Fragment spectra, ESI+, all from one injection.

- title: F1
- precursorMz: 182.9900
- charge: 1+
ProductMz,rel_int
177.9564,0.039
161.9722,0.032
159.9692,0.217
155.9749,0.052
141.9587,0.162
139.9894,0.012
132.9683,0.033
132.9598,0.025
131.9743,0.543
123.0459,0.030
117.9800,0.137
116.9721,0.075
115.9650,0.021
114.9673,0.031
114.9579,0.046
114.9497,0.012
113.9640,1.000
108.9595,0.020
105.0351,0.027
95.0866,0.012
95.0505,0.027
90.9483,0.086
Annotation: Reads as inorganic or metal-containing ion. RT 3 s.

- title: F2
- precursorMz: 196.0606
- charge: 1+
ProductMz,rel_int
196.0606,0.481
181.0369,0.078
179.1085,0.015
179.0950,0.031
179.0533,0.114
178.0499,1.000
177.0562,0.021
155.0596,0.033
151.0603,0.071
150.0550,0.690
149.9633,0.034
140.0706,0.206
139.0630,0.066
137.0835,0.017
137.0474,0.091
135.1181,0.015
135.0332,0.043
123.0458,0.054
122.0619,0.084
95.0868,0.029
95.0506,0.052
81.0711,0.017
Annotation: [M+H]+ of C9H9NO4; best candidate, uncertain: 2-Hydroxy-7-methoxy-2H-1,4-benzoxazin-3(4H)-one, COc1ccc2c(c1)OC(O)C(=O)N2. RT 8 s.
Peak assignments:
- 140.0706 C7H10NO2+ (C2O2 lost)
- 150.0550 C8H8NO2+ (CH2O2 lost)
- 178.0499 C9H8NO3+ (H2O lost)
- 196.0606 C9H10NO4+ precursor
Ranked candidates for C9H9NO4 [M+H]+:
- 2-Hydroxy-7-methoxy-2H-1,4-benzoxazin-3(4H)-one, COc1ccc2c(c1)OC(O)C(=O)N2: 0.54
- other: 0.46

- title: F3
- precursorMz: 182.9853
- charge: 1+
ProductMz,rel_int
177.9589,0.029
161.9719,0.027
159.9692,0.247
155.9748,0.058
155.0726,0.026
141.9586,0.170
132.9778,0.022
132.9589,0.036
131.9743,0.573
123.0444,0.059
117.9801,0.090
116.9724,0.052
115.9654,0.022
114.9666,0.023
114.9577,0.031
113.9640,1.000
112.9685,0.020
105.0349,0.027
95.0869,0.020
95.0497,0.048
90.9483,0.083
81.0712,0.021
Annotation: Reads as inorganic or metal-containing ion. RT 8 s.

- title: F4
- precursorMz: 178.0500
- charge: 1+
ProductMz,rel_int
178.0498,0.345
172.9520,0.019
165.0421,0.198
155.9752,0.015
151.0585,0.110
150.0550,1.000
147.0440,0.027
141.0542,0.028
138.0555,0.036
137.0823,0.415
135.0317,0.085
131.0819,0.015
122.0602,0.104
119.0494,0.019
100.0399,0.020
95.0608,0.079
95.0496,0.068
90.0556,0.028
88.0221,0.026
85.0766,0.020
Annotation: Likely formula C9H7NO3 ([M+H]+, ion C9H8NO3+). RT 9 s.
Peak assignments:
- 95.0496 C6H7O+ (C3HNO2 lost)
- 122.0602 C7H8NO+ (C2O2 lost)
- 150.0550 C8H8NO2+ (CO lost)
- 165.0421 C8H7NO3+•
- 178.0498 C9H8NO3+ precursor
Ranked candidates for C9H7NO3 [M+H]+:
- 5-Methoxyisatin, COc1ccc2c(c1)C(=O)C(=O)N2: 0.18
- other: 0.82

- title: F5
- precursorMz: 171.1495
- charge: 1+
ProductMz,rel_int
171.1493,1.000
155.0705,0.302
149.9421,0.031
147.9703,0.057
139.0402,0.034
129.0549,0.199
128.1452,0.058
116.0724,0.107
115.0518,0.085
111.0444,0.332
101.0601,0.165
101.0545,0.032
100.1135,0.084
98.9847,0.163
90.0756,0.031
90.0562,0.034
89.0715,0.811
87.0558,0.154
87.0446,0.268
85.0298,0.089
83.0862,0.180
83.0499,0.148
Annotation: Ion formula probably C9H19N2O+. RT 9 s.

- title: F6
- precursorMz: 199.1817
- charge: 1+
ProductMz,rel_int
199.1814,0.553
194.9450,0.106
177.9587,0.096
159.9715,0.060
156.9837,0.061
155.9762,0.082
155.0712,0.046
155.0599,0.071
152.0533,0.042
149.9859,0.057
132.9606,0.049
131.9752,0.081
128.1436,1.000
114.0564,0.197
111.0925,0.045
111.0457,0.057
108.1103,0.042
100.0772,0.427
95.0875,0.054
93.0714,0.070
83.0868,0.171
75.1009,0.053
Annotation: Ion formula probably C11H23N2O+. This spectrum alone may not be enough to confirm it. RT 10 s.
Peak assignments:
- 111.0925 C6H11N2+ (C5H12O lost)
- 128.1436 C8H18N+ (C3H5NO lost)
- 199.1814 C11H23N2O+ precursor
Ranked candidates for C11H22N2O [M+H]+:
- 3-cyclohexyl-1,1-diethylurea, CCN(CC)C(=O)NC1CCCCC1: 0.13
- other: 0.87

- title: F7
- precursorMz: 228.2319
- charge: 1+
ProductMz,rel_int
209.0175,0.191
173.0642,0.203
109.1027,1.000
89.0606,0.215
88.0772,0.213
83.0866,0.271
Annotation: Fragments with one fitting formula: 83.0866 C6H11+. Formula: undetermined. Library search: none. RT 12 s.

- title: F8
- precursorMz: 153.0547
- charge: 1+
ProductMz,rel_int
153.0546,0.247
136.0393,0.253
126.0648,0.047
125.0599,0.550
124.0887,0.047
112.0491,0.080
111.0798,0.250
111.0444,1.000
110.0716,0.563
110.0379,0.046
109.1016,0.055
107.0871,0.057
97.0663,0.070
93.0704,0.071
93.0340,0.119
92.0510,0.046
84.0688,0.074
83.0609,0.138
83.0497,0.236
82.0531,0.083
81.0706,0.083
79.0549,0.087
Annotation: Likely formula C8H8O3 ([M+H]+, ion C8H9O3+). RT 13 s.
Peak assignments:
- 79.0549 C6H7+ (C2H2O3 lost)
- 81.0706 C6H9+ (C2O3 lost)
- 83.0497 C5H7O+ (C3H2O2 lost)
- 93.0340 C6H5O+ (C2H4O2 lost)
- 111.0444 C6H7O2+ (C2H2O lost)
- 125.0599 C7H9O2+ (CO lost)
- 153.0546 C8H9O3+ precursor
Ranked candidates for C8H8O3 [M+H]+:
- Vanillin, COc1cc(C=O)ccc1O: 0.23
- other: 0.77

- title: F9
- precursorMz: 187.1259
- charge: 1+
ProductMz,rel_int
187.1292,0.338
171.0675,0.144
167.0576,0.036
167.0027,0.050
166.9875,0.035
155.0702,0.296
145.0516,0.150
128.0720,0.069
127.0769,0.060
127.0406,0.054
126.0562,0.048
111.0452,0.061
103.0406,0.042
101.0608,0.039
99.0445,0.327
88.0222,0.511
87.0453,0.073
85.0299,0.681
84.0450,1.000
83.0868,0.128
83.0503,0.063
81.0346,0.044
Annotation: Formula: undetermined. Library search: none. RT 14 s.

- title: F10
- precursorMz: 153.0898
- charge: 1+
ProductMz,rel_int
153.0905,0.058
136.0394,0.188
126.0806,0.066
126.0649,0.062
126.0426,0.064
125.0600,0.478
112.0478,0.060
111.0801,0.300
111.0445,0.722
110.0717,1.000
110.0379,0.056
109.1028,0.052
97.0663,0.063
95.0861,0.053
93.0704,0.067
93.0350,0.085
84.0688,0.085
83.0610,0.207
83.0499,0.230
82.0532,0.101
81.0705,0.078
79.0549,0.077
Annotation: Mass differences fit C2H4 to 125.0600, C2H2O to 111.0801. Fragments with one fitting formula: 111.0445 C6H7O2+, 95.0861 C7H11+, 93.0704 C7H9+, 83.0610 C4H7N2+, 83.0499 C5H7O+, 81.0705 C6H9+, 79.0549 C6H7+. Formula: undetermined. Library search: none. RT 14 s.

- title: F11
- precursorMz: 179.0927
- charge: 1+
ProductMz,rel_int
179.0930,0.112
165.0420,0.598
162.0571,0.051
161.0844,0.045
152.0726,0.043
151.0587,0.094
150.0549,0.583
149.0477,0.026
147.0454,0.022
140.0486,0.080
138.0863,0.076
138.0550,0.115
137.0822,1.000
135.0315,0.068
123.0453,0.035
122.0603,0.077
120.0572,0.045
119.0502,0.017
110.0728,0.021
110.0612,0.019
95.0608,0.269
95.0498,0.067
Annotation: Ion formula probably C8H11N4O+. RT 18 s.
Peak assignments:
- 95.0498 C6H7O+ (C2H4N4 lost)
- 95.0608 C5H7N2+ (C3H4N2O lost)
- 122.0603 C7H8NO+ (CH3N3 lost)
- 135.0315 C5H3N4O+ (C3H8 lost)
- 137.0822 C6H9N4+ (C2H2O lost)
- 150.0549 C6H6N4O+•
- 179.0930 C8H11N4O+ precursor

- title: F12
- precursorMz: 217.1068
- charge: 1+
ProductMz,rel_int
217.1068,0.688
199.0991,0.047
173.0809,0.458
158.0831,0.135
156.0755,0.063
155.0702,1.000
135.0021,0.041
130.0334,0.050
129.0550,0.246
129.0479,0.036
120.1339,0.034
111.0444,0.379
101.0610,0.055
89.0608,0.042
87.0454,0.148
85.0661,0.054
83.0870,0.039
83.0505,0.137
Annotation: Ion formula probably C9H14N4NaO+. This scan alone may not settle the call. RT 19 s.

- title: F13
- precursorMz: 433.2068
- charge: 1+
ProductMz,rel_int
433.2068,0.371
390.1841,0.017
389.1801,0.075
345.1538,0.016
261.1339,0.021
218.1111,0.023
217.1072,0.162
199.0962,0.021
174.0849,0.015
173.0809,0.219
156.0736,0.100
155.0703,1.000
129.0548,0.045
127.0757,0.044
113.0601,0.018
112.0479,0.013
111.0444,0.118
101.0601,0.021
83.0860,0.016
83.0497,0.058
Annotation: [M+H]+ of C20H32O10; best candidate, uncertain: 1,4,7,14,17,20-hexaoxacyclohexacosane-8,13,21,26-tetrone, O=C1CCCCC(=O)OCCOCCOC(=O)CCCCC(=O)OCCOCCO1. Class: Carboxylic acids and derivatives. RT 24 s.
Peak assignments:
- 83.0497 C5H7O+
- 111.0444 C6H7O2+
- 127.0757 C7H11O2+
- 129.0548 C6H9O3+
- 155.0703 C8H11O3+
- 173.0809 C8H13O4+
- 217.1072 C10H17O5+
- 389.1801 C18H29O9+ (C2H4O lost)
- 433.2068 C20H33O10+ precursor
Ranked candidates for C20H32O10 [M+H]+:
- 1,4,7,14,17,20-hexaoxacyclohexacosane-8,13,21,26-tetrone, O=C1CCCCC(=O)OCCOCCOC(=O)CCCCC(=O)OCCOCCO1: 0.67
- other: 0.33

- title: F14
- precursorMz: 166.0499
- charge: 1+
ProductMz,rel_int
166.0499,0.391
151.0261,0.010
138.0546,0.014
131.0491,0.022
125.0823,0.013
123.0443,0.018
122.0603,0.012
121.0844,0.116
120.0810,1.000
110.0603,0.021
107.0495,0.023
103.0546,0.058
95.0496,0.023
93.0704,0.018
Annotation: Ion formula probably C8H8NO3+. This scan alone may not settle the call. Some main peaks are unassigned, so the spectrum may be mixed. RT 30 s.

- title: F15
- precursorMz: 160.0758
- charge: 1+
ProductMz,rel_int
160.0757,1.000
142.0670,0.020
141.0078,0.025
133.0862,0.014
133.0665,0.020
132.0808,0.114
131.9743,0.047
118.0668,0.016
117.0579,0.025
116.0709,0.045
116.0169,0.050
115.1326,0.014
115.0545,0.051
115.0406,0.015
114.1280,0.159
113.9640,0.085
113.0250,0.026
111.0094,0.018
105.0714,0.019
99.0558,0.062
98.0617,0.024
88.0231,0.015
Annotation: Likely formula C10H9NO ([M+H]+, ion C10H10NO+). RT 31 s.

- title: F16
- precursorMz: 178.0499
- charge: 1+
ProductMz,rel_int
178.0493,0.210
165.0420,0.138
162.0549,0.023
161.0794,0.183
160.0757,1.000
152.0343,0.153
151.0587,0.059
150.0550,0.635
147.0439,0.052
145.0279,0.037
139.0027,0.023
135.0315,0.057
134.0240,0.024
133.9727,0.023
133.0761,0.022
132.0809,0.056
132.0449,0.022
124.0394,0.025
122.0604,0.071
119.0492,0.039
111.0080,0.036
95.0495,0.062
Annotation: Likely formula C9H7NO3 ([M+H]+, ion C9H8NO3+). RT 31 s.

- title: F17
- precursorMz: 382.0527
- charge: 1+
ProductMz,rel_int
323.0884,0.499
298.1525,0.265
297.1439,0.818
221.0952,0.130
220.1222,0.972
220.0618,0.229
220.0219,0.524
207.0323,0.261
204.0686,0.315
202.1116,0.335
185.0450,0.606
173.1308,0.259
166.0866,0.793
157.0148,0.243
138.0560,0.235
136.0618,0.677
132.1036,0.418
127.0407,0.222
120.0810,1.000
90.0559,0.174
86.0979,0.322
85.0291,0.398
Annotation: Reads as metal adduct ion. RT 33 s.

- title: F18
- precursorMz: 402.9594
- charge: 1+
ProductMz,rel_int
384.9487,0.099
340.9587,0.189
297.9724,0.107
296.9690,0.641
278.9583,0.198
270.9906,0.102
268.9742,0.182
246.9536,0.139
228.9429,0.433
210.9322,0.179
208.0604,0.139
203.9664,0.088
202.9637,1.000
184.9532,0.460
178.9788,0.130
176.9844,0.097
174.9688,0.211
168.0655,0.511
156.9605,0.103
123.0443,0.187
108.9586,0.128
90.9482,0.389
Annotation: Reads as inorganic or metal-containing ion. RT 34 s.

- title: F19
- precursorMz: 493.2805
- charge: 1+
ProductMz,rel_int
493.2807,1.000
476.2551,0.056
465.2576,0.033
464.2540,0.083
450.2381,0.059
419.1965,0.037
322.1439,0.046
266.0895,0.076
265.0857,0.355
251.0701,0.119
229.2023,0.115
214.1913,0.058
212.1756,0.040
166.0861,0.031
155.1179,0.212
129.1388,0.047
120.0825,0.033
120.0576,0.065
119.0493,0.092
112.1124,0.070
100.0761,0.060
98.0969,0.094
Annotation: Tentatively O=C1CC2NCCCNCCCCN(CCCN1)C(=O)C1c3c(cccc32)OC1c1ccc(O)cc1 or a related isomer (C28H36N4O4, [M+H]+). RT 35 s.
Peak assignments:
- 98.0969 C6H12N+
- 100.0761 C5H10NO+
- 112.1124 C7H14N+
- 119.0493 C8H7O+
- 120.0576 C8H8O+•
- 129.1388 C7H17N2+
- 155.1179 C8H15N2O+
- 166.0861 C9H12NO2+
- 212.1756 C11H22N3O+
- 214.1913 C11H24N3O+
- 229.2023 C11H25N4O+
- 251.0701 C16H11O3+
- 265.0857 C17H13O3+
- 322.1439 C20H20NO3+
- 419.1965 C25H27N2O4+ (C3H10N2 lost)
- 450.2381 C26H32N3O4+ (C2H5N lost)
- 464.2540 C27H34N3O4+ (CH3N lost)
- 476.2551 C28H34N3O4+ (NH3 lost)
- 493.2807 C28H37N4O4+ precursor
Ranked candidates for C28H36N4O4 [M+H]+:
- O=C1C2c3cc(ccc3OC2c2ccc(O)cc2)C2CC(O)=NCCCN1CCCCNCCCN2: 0.27
- O=C1CC2NCCCNCCCCN(CCCN1)C(=O)C=Cc1ccc(O)c(c1)Oc1ccc2cc1: 0.15
- O=C1CC2NCCCNCCCCN(CCCN1)C(=O)C1c3c(cccc32)OC1c1ccc(O)cc1: 0.14
- other: 0.44

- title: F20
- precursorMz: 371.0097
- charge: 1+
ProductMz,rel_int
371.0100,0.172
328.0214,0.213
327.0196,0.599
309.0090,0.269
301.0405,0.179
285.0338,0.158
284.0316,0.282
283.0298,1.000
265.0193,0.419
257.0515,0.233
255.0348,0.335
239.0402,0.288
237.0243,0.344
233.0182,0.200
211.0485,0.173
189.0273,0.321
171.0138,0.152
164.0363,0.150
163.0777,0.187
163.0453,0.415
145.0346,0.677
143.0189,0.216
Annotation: Mass differences fit CO2 to 327.0196. Formula: undetermined. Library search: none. RT 35 s.

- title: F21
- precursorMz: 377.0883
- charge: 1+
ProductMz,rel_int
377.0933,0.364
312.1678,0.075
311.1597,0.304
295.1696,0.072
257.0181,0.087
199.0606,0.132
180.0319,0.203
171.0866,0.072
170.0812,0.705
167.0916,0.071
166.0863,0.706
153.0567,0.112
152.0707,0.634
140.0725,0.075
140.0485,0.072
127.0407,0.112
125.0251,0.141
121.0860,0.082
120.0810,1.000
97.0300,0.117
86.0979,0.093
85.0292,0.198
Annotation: Fragments with one fitting formula: 120.0810 C8H10N+, 85.0292 C4H5O2+. Possible markers: 120.0810 (phenylalanine immonium). Formula: undetermined. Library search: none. RT 40 s.

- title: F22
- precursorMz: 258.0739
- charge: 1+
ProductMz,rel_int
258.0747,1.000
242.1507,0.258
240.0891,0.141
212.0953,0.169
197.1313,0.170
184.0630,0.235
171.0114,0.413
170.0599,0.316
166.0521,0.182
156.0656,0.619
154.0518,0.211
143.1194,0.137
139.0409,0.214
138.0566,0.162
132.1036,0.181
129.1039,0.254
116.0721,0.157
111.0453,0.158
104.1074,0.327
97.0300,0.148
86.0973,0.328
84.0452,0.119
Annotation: Ion formula probably C9H17KNO5+. This ion alone may not settle the call. RT 40 s.

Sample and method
Source: Zea mays
Acquired on: Q-Exactive
Study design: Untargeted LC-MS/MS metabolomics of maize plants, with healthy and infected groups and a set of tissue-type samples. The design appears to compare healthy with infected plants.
Method: Q-Exactive LC-MS/MS
Health: healthy
Title: 3D-Maize I
